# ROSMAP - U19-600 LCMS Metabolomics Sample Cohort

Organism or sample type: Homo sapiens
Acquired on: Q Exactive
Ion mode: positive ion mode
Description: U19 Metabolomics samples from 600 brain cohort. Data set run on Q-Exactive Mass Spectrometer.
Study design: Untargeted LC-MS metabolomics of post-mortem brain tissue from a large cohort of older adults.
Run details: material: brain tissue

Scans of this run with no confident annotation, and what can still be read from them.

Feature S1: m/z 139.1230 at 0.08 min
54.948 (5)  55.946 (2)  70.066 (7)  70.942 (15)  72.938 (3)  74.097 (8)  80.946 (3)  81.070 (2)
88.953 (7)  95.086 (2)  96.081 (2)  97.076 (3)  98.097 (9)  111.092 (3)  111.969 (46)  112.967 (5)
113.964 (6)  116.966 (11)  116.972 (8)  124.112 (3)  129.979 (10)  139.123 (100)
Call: Best ion formula, uncertain: C8H15N2+. This ion alone may not settle the call.

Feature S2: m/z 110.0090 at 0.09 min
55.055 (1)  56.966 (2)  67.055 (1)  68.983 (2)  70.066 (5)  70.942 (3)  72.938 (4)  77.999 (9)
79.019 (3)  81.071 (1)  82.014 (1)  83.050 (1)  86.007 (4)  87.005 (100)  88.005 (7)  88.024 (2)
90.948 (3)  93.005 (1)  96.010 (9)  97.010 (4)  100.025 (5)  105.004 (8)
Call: Likely magnesium adduct ion: MgC3H4NO2+.

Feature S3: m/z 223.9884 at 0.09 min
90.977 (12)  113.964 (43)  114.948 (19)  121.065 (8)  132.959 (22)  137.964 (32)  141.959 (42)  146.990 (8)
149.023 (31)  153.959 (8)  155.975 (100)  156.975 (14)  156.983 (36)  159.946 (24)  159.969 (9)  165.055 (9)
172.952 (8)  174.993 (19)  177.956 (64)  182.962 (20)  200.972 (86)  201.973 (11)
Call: Likely inorganic or metal-containing ion.

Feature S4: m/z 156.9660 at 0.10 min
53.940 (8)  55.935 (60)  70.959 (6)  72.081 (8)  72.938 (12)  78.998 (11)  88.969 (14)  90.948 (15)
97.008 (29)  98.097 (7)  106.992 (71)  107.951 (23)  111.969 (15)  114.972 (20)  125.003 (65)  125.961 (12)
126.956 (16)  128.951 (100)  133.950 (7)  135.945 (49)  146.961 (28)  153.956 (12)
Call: Likely inorganic or metal-containing ion.

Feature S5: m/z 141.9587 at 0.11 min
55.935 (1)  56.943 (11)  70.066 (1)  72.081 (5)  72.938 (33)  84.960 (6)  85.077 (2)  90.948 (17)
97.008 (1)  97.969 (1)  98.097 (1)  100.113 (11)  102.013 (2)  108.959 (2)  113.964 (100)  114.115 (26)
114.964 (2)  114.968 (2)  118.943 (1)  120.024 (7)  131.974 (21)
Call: Likely inorganic or metal-containing ion.

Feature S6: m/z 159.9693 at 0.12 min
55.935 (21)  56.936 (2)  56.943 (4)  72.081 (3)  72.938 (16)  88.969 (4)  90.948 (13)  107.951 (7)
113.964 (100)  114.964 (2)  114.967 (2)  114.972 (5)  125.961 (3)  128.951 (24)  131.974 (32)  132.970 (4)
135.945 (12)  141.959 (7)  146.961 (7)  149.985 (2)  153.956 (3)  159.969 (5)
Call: Likely inorganic or metal-containing ion.

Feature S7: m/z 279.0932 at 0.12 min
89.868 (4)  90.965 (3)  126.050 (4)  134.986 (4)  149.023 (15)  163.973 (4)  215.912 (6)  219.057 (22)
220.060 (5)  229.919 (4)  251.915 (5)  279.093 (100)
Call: The ion is C18H16OP+. This scan alone may not settle the call.

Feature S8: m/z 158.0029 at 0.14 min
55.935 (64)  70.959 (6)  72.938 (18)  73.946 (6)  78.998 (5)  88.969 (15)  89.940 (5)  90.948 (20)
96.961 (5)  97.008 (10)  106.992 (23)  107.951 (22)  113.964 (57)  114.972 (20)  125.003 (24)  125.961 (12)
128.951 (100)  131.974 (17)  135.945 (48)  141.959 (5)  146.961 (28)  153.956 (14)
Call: Likely inorganic or metal-containing ion.

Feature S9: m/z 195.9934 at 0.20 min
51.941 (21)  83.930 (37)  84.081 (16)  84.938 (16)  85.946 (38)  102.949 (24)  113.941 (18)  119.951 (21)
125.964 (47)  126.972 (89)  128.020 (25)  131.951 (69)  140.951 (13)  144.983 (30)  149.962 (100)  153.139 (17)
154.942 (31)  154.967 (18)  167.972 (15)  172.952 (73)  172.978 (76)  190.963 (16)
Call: Likely inorganic or metal-containing ion.

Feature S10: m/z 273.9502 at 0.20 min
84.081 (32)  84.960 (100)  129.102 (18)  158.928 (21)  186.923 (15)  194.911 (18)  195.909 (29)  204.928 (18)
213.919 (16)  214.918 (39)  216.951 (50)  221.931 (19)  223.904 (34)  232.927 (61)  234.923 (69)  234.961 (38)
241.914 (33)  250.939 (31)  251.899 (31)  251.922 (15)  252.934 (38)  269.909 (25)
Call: Likely inorganic or metal-containing ion.

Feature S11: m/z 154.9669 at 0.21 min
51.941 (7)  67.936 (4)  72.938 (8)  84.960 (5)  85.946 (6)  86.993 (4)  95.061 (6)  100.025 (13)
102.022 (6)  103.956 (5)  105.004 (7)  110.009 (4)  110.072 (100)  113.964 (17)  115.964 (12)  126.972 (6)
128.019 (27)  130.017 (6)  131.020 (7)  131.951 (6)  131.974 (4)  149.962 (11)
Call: Likely inorganic or metal-containing ion. This scan alone may not settle the call.

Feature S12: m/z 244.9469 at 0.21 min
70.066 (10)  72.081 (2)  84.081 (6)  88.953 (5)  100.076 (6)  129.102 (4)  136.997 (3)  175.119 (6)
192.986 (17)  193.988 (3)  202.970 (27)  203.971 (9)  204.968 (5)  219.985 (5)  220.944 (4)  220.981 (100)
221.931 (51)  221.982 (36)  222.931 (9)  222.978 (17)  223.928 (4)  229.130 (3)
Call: Likely inorganic or metal-containing ion.

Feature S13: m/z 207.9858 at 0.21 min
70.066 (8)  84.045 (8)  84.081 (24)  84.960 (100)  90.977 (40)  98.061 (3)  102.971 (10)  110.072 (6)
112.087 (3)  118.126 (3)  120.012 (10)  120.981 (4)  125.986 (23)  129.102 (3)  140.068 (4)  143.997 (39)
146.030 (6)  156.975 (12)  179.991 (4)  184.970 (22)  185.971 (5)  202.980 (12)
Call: Likely calcium adduct ion: CaC6H6N3OS+.

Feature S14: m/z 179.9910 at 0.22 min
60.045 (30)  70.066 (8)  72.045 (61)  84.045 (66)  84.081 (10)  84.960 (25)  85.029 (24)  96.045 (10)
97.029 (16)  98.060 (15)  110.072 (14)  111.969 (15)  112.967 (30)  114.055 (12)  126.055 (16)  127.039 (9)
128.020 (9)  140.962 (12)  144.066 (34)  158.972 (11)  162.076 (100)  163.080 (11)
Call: Likely inorganic or metal-containing ion. This scan alone may not settle the call.

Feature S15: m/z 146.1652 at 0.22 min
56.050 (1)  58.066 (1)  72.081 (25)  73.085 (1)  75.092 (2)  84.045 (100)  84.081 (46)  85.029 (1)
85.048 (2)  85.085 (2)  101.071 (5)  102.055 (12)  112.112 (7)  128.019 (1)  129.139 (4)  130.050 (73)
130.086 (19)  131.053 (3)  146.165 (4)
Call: The ion is C7H20N3+. Much of the strong signal is not assigned to this ion.

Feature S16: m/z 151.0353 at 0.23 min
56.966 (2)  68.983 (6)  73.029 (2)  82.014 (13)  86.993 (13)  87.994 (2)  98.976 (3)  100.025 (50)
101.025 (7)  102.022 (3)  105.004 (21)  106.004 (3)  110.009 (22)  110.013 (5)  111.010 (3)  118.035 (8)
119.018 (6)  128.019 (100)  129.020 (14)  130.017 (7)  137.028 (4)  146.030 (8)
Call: Likely magnesium adduct ion: MgC5H7N2O2+.

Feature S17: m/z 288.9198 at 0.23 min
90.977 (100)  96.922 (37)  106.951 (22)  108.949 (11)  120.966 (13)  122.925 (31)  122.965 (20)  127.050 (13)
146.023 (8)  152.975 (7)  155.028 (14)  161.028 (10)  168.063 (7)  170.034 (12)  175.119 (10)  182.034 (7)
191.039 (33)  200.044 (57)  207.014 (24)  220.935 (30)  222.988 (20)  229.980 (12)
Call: Likely inorganic or metal-containing ion. This scan alone may not settle the call.

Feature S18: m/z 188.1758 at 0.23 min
60.082 (8) [C3H10N+ (loss of C6H12N2O)]  70.066 (16) [C4H8N+ (loss of C5H14N2O)]  72.081 (100) [C4H10N+ (piece *CCCCN)]  73.085 (5)  74.072 (6)  76.076 (11) [C3H10NO+ (loss of C6H12N2)]  84.045 (8) [C4H6NO+ (loss of C5H16N2)]  84.081 (30) [C5H10N+ (loss of C4H12N2O)]
100.076 (83) [C5H10NO+ (piece *CCCNC(C)=O)]  101.079 (6)  114.092 (5) [C6H12NO+ (loss of C3H10N2)]  114.893 (5)  116.071 (9)  117.103 (11) [C5H13N2O+ (piece *NCCCNC(C)=O)]  119.030 (7)  127.087 (5)
130.086 (18)  130.098 (37) [C5H12N3O+ (loss of C4H10)]  147.025 (24)  171.149 (36) [C9H19N2O+ (loss of NH3)]  173.092 (5)  188.176 (31) [C9H22N3O+ (precursor)]
Call: Likely N1-Acetylspermidine, CC(=O)NCCCNCCCCN (C9H21N3O, [M+H]+).
Candidates for C9H21N3O [M+H]+, with the chance of each: N1-Acetylspermidine, CC(=O)NCCCNCCCCN, p=77%; N8-Acetylspermidine, CC(=O)NCCCCNCCCN, p=3%; something else, p=20%

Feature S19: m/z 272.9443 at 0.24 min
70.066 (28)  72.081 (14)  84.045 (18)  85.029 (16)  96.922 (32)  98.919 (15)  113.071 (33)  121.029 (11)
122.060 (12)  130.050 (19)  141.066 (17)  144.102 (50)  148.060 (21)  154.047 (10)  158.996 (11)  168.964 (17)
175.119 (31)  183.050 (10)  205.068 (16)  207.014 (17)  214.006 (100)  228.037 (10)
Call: Likely inorganic or metal-containing ion. This scan alone may not settle the call.

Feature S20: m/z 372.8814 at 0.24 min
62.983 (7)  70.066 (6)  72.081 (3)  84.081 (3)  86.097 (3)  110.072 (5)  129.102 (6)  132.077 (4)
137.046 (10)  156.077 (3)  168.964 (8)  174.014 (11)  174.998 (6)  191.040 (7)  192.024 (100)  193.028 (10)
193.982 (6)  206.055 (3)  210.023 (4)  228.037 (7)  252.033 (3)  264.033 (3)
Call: Low-mass fragments fit 137.046 C5H5N4O+, 129.102 C6H13N2O+.

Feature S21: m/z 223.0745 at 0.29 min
56.050 (6) [C3H6N+ (loss of C4H9NO4S)]  61.040 (4)  88.022 (37) [C3H6NS+ (loss of C4H9NO4)]  103.039 (5) [C4H7O3+ (loss of C3H8N2OS)]  109.029 (6) [C6H5O2+ (loss of CH10N2O2S)]  113.964 (5) [C3NO2S+ (loss of C4H15NO2)]  127.039 (10) [C6H7O3+ (loss of CH8N2OS)]  134.027 (100) [C4H8NO2S+ (loss of C3H7NO2)]
135.030 (4)  137.964 (6)  141.959 (7)  149.023 (10)  155.975 (20)  156.983 (6)  159.969 (3)  171.922 (4)
177.055 (3)  177.935 (5)  177.957 (10)  200.972 (12)  206.102 (5)  223.074 (7) [C7H15N2O4S+ (precursor)]
Call: Likely Cystathionine, NC(CCSCC(N)C(=O)O)C(=O)O (C7H14N2O4S, [M+H]+).
Candidates for C7H14N2O4S [M+H]+, with the chance of each: Cystathionine, NC(CCSCC(N)C(=O)O)C(=O)O, p=81%; something else, p=19%

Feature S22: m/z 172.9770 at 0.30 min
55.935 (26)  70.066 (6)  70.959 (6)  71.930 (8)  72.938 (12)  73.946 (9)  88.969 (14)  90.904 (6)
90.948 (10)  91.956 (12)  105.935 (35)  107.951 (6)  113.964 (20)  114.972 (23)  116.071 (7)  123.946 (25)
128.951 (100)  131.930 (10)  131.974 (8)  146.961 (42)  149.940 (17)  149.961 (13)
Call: Likely inorganic or metal-containing ion.
